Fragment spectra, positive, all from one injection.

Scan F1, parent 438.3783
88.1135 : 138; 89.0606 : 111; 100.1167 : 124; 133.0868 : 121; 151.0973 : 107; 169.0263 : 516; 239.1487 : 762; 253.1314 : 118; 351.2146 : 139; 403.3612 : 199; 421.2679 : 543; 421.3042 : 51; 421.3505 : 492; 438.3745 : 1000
Neutral losses: NH3 to 421.3505. Low-mass fragments fit 133.0868 C6H13O3+, 89.0606 C4H9O2+. Formula: undetermined. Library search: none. tR 2.9 min.

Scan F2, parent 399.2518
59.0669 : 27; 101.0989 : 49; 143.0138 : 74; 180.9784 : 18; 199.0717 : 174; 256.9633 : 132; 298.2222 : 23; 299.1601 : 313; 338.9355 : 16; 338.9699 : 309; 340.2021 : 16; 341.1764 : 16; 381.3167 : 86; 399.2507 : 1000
Tentatively Tri(butoxyethyl)phosphate, CCCCOCCOP(=O)(OCCOCCCC)OCCOCCCC (C18H39O7P, [M+H]+). tR 3.0 min.

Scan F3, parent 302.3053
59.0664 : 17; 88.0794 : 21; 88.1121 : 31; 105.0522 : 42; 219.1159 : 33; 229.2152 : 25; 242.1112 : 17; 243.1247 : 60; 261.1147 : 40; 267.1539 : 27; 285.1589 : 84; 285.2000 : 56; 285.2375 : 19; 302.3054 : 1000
Tentative composition C18H40NO2+. tR 3.1 min.

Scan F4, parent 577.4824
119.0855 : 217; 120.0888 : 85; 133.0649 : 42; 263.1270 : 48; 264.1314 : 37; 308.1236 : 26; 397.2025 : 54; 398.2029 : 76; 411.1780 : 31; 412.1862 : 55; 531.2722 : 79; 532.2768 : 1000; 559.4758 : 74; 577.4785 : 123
Tentative composition C36H65O5+. The call may need more than this one scan. tR 2.9 min.

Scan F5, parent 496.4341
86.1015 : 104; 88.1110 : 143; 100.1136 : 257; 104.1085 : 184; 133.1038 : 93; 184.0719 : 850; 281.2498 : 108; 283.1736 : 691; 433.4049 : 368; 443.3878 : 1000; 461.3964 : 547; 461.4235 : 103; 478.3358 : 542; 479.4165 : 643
Neutral losses: H2O + NH3 to 461.3964. Low-mass fragments fit 88.1110 C5H14N+. Formula: undetermined. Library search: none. tR 3.0 min.

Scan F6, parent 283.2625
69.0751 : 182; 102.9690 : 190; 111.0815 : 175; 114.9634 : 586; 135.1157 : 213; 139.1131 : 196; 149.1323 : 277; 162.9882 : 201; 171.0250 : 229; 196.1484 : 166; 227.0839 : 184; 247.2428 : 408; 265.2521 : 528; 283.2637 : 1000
Neutral losses: H2O to 265.2521, 2 H2O to 247.2428. Low-mass fragments fit 111.0815 C7H11O+. Formula: undetermined. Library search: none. tR 3.0 min.

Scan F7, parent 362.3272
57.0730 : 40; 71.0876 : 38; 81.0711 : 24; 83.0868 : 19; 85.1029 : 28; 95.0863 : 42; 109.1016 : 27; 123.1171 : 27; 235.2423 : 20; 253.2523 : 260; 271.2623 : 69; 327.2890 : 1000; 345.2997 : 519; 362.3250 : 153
Likely the lipid MG 17:0 (C20H40O4, [M+NH4]+). Confidence 0.83. tR 3.1 min.
Peak assignments: 362.3250 C20H44NO4+ (precursor); 345.2997 C20H41O4+ (NH3 lost); 327.2890 C20H39O3+ (H2O + NH3 lost); 271.2623 C17H35O2+ (C3H9NO2 lost); 253.2523 C17H33O+; 95.0863 C7H11+

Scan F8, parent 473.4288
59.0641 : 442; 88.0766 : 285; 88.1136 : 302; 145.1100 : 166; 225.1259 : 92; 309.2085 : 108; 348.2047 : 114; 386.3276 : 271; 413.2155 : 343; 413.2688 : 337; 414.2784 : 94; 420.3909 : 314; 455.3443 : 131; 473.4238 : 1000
Low-mass fragments fit 88.0766 C4H10NO+. Formula: undetermined. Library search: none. tR 3.1 min.

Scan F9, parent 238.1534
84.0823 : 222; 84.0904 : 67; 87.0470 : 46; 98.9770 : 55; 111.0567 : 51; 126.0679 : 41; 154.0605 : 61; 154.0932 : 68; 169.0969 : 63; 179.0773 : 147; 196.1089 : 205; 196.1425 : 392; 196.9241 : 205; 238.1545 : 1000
Neutral losses: C2H2O to 196.1425. Low-mass fragments fit 154.0605 C6H8N3O2+. Formula: undetermined. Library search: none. tR 3.0 min.

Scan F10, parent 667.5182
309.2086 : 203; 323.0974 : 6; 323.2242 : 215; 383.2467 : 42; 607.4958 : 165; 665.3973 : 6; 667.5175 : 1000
Neutral losses: C2H4O2 to 607.4958. Formula candidates: C36H77O6P2+ (96% of fragment height). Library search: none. tR 3.1 min.

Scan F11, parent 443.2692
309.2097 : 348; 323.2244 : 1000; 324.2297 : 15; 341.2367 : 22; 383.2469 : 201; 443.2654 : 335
Neutral losses: C2H4O2 to 383.2469. Formula candidates: C29H35N2O2+ (95% of fragment height). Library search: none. tR 3.1 min.

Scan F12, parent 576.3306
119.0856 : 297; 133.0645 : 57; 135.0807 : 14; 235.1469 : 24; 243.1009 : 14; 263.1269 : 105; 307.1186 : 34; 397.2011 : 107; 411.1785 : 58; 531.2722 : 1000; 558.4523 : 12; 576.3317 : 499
Neutral losses: C2H7N to 531.2722. Low-mass fragments fit 119.0856 C9H11+. Formula candidates: C28H51NO9P+ (97% of fragment height); C35H46NO6+ (97% of fragment height). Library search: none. tR 3.0 min.

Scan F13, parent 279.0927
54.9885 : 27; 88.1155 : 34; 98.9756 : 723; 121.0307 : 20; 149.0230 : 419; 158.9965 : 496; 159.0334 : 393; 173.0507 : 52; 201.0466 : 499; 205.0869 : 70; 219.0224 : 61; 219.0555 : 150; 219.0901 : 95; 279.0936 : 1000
Composition C18H16OP+; not identified further. Much of the strong signal is not assigned to this ion. tR 3.3 min.

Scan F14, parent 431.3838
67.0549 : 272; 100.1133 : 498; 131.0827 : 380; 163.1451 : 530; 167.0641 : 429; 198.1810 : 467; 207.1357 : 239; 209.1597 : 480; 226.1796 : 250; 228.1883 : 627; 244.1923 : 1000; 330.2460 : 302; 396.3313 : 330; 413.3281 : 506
Low-mass fragments fit 67.0549 C5H7+. Formula: undetermined. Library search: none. tR 3.0 min.

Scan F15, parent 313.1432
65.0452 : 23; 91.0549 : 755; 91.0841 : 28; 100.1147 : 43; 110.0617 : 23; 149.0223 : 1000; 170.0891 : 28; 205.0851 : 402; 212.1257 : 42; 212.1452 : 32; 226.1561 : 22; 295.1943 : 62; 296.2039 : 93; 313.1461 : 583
Formula candidates: C19H21O4+ (51% of fragment height). If right, neutral C19H20O4, [M+H]+. Under C19H21O4+: fragments: 205.0851 C12H13O3+, 149.0223 C8H5O3+, 91.0549 C7H7+. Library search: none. tR 2.9 min.

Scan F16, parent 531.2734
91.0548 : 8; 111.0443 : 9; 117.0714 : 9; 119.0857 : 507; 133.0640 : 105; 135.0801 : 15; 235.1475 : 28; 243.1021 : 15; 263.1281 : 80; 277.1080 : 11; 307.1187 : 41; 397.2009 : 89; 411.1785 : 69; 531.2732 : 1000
Low-mass fragments fit 119.0857 C9H11+. Formula candidates: C33H39O6+ (95% of fragment height); C26H44O9P+ (95% of fragment height). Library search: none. tR 3.0 min.

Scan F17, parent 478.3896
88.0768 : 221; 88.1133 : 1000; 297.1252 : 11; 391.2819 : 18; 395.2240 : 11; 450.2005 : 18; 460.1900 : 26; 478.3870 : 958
Tentative composition C29H52NO4+. A better scan would help confirm this. tR 3.3 min.

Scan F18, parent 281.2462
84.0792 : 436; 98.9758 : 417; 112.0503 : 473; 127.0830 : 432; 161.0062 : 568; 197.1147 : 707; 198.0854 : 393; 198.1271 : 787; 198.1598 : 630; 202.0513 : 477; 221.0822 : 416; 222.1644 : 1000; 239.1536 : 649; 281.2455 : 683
Formula: undetermined. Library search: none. tR 2.9 min.

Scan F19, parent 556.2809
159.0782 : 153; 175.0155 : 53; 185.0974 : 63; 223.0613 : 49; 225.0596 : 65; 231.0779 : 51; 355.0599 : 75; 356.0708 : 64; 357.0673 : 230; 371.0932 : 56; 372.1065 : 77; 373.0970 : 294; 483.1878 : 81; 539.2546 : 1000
Neutral losses: NH3 to 539.2546. Formula: undetermined. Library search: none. tR 2.9 min.

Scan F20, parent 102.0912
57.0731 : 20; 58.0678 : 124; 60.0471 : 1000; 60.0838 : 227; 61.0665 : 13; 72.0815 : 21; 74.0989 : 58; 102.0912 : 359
Tentative composition C5H12NO+. tR 3.0 min.

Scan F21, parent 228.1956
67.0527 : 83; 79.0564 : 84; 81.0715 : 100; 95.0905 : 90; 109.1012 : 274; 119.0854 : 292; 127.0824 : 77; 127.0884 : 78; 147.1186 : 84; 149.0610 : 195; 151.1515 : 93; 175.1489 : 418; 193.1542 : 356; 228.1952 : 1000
Composition C13H26NO2+; not identified further. A better scan would help confirm this. tR 3.0 min.

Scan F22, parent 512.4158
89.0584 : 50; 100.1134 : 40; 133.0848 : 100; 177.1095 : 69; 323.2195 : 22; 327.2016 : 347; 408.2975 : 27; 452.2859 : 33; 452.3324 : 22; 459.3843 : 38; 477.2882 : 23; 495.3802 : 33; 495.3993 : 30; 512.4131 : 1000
[M+NH4]+ of C26H54O8; a weak lead is Dodecylheptaglycol, CCCCCCCCCCCCOCCOCCOCCOCCOCCOCCOCCO or something close to it. Likely class: Organooxygen compounds. Confidence 0.50. tR 3.1 min.
Ranked candidates for C26H54O8 [M+NH4]+: Dodecylheptaglycol, CCCCCCCCCCCCOCCOCCOCCOCCOCCOCCOCCO 40%; CCCCCCOCCOCCOCCOCCOCCOCCOCCOCCCCCC 5%; something else 55%
Peak assignments: 512.4131 C26H58NO8+ (precursor); 327.2016 C14H31O8+

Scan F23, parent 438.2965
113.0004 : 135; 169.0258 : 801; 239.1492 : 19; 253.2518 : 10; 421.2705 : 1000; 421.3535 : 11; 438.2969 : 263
Neutral losses: NH3 to 421.2705. Formula candidates: C21H45NO6P+ (96% of fragment height). Under C21H45NO6P+: fragment formulas: 421.2705 C21H42O6P+, 169.0258 C4H10O5P+, 113.0004 CH6O4P+. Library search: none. tR 3.2 min.

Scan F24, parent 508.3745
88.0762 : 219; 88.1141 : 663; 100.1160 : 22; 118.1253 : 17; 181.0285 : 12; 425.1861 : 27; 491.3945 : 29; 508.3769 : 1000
Tentative composition C28H55KNO4+. Another ion of the same compound would help confirm this. tR 3.3 min.

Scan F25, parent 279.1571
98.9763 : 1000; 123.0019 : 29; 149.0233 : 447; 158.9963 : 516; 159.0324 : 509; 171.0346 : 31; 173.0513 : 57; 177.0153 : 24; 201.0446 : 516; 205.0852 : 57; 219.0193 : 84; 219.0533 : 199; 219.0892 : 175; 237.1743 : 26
Reads as calcium adduct ion (CaC10H27N2O4+). Confidence 0.73. tR 2.9 min.

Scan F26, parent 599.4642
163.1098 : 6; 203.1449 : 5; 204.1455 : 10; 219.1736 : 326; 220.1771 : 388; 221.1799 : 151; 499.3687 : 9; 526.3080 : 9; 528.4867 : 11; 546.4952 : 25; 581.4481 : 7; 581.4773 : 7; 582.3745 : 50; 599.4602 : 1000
Tentative composition C36H64NaO5+. Another ion of the same compound would help confirm this. tR 3.2 min.

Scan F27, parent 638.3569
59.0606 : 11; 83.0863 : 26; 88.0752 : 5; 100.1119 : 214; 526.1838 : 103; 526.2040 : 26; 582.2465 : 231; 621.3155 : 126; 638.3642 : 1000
Low-mass fragments fit 100.1119 C6H14N+, 83.0863 C6H11+. Formula: undetermined. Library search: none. tR 2.9 min.

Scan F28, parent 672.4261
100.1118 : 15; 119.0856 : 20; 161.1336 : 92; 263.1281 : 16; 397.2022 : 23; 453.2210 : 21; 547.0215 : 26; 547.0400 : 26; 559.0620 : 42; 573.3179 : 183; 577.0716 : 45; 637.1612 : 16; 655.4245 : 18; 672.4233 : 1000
Low-mass fragments fit 119.0856 C9H11+, 100.1118 C6H14N+. Formula: undetermined. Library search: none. tR 3.1 min.

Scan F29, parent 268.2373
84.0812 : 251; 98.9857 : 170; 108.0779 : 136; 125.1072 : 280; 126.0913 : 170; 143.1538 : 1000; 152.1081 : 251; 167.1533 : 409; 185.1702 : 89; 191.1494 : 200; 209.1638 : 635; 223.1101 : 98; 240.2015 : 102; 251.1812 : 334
Neutral losses: C3H9N to 209.1638. Low-mass fragments fit 143.1538 C8H19N2+, 125.1072 C7H13N2+, 84.0812 C5H10N+. Formula candidates: C15H30N3O+ (47% of fragment height). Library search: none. tR 3.0 min.

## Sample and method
Sample origin: Homo sapiens
Study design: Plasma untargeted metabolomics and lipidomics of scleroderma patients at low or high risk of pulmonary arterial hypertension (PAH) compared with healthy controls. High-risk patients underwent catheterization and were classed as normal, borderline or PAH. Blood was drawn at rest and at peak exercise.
This injection: material: plasma; method: reversed-phase LC-MS, positive mode, QTOF; treatment: rest; clinical group: healthy control
Title: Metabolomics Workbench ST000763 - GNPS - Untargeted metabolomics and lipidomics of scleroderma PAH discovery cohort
